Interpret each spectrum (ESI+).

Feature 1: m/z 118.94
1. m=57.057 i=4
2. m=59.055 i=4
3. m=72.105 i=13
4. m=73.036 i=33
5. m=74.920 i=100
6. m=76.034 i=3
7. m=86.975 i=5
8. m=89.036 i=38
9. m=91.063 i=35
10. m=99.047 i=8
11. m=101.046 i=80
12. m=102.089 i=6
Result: Reads as inorganic or metal-containing ion. This scan alone may not settle the call. (p = 0.78). Retention time: 6.0 min.

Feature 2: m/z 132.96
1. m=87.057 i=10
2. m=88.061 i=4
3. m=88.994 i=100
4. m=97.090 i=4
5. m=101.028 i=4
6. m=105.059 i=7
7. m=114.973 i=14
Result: Reads as inorganic or metal-containing ion. This scan alone may not settle the call. (p = 0.78). Retention time: 6.0 min.

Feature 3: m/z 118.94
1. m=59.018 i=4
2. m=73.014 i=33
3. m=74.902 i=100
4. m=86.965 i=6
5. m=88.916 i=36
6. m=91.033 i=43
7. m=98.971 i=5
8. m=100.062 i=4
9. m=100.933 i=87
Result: Reads as inorganic or metal-containing ion. (p = 0.65). Retention time: 6.0 min.

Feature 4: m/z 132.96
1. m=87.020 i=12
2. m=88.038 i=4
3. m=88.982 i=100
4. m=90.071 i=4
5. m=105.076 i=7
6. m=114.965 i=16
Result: Reads as inorganic or metal-containing ion. This scan alone may not settle the call. (p = 0.78). Retention time: 6.1 min.

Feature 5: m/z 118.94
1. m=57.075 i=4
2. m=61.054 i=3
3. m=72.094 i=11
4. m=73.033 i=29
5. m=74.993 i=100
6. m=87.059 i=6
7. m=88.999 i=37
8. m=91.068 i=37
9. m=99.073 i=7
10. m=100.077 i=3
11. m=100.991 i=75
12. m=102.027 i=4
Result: Reads as inorganic or metal-containing ion. This scan alone may not settle the call. (p = 0.78). Retention time: 6.1 min.

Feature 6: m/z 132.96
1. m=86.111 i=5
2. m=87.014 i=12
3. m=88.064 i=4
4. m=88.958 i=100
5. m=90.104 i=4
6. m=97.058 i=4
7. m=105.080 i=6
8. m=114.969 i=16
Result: Reads as inorganic or metal-containing ion. This scan alone may not settle the call. (p = 0.78). Retention time: 6.1 min.

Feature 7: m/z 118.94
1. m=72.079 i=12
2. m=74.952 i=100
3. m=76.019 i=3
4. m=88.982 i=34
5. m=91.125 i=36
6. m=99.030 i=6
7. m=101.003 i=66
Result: Reads as inorganic or metal-containing ion. This scan alone may not settle the call. (p = 0.78). Retention time: 6.1 min.

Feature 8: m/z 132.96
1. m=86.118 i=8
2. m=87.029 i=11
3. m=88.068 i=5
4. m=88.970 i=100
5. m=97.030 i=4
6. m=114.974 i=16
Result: Reads as inorganic or metal-containing ion. This scan alone may not settle the call. (p = 0.78). Retention time: 6.1 min.

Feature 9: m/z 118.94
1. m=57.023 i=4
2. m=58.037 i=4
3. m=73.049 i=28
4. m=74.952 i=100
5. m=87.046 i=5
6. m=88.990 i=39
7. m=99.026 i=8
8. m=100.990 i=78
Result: Reads as inorganic or metal-containing ion. This scan alone may not settle the call. (p = 0.78). Retention time: 6.1 min.

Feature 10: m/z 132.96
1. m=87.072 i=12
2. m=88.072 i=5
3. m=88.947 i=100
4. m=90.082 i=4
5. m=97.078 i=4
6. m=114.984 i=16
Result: Reads as inorganic or metal-containing ion. This scan alone may not settle the call. (p = 0.78). Retention time: 6.1 min.

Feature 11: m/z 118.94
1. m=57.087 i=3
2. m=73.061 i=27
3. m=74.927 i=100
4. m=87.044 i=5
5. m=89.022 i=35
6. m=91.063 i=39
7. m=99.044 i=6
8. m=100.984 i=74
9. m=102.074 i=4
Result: Reads as inorganic or metal-containing ion. This scan alone may not settle the call. (p = 0.78). Retention time: 6.1 min.

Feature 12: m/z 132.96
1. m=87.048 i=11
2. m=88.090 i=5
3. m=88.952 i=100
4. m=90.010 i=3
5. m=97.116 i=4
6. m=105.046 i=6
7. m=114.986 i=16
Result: Reads as inorganic or metal-containing ion. This scan alone may not settle the call. (p = 0.78). Retention time: 6.1 min.

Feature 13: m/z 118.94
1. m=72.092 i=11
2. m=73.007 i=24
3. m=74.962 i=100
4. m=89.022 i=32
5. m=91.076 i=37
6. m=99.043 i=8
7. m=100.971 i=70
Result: Reads as inorganic or metal-containing ion. This scan alone may not settle the call. (p = 0.78). Retention time: 6.1 min.

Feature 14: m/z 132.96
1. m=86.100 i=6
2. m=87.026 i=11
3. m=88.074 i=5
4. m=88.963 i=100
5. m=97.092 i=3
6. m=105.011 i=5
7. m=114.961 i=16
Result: Reads as inorganic or metal-containing ion. This scan alone may not settle the call. (p = 0.78). Retention time: 6.1 min.

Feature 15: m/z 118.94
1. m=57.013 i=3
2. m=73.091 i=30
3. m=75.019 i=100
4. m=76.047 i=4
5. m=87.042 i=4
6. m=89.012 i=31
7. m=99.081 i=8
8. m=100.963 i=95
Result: Reads as inorganic or metal-containing ion. This scan alone may not settle the call. (p = 0.78). Retention time: 6.2 min.

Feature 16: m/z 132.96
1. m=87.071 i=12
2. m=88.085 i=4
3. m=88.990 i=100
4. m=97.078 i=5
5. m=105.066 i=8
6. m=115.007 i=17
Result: Reads as inorganic or metal-containing ion. This scan alone may not settle the call. (p = 0.78). Retention time: 6.2 min.

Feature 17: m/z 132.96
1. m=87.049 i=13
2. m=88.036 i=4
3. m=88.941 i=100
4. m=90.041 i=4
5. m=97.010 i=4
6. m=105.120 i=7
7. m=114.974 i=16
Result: Reads as inorganic or metal-containing ion. (p = 0.80). Retention time: 6.2 min.

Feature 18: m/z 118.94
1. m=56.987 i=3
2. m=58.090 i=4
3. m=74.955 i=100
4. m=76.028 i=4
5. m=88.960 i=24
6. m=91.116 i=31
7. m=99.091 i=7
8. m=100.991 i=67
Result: Reads as inorganic or metal-containing ion. This scan alone may not settle the call. (p = 0.78). Retention time: 6.2 min.

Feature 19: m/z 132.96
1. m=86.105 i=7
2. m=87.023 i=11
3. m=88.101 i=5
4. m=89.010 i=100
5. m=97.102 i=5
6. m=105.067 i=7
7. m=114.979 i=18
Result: Reads as inorganic or metal-containing ion. This scan alone may not settle the call. (p = 0.75). Retention time: 6.2 min.

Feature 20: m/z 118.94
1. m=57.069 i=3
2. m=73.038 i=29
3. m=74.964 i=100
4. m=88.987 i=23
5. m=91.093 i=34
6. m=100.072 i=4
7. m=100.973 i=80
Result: Reads as inorganic or metal-containing ion. This scan alone may not settle the call. (p = 0.78). Retention time: 6.2 min.

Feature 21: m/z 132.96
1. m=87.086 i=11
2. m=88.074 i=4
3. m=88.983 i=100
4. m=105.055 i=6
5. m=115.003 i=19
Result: Reads as inorganic or metal-containing ion. This scan alone may not settle the call. (p = 0.78). Retention time: 6.2 min.

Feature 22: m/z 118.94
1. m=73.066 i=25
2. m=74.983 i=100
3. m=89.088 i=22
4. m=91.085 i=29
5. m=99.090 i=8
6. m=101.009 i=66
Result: Reads as inorganic or metal-containing ion. This scan alone may not settle the call. (p = 0.78). Retention time: 6.2 min.

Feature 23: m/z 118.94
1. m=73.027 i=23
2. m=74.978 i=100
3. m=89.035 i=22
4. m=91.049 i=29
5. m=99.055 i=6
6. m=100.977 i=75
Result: Reads as inorganic or metal-containing ion. This scan alone may not settle the call. (p = 0.78). Retention time: 6.2 min.

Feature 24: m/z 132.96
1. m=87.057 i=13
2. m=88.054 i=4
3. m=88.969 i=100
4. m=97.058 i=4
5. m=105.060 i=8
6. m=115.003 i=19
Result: Reads as inorganic or metal-containing ion. This scan alone may not settle the call. (p = 0.78). Retention time: 6.3 min.

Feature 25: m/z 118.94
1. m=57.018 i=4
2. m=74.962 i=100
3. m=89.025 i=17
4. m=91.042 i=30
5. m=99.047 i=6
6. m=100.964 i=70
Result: Reads as inorganic or metal-containing ion. This scan alone may not settle the call. (p = 0.78). Retention time: 6.3 min.

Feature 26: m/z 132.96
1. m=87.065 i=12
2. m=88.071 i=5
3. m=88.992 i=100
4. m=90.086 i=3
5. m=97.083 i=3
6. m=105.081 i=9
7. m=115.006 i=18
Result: Reads as inorganic or metal-containing ion. This scan alone may not settle the call. (p = 0.78). Retention time: 6.3 min.

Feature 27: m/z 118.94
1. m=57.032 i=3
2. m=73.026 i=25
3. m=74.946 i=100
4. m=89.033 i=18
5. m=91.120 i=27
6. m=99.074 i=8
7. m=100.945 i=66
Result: Reads as inorganic or metal-containing ion. This scan alone may not settle the call. (p = 0.78). Retention time: 6.3 min.

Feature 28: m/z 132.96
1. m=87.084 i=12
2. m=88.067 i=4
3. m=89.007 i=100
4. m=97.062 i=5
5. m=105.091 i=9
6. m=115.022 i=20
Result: Reads as inorganic or metal-containing ion. This scan alone may not settle the call. (p = 0.78). Retention time: 6.3 min.

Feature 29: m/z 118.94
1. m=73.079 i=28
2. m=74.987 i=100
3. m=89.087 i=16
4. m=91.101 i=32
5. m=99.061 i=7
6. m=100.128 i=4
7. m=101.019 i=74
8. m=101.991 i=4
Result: Reads as inorganic or metal-containing ion. This scan alone may not settle the call. (p = 0.78). Retention time: 6.3 min.

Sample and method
Acquired on: LTQ Orbitrap Velos (Thermo Scientific)
Run type: pooled QC
Study: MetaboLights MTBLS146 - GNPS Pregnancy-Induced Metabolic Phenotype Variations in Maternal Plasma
Tags: Homo sapiens
Accession: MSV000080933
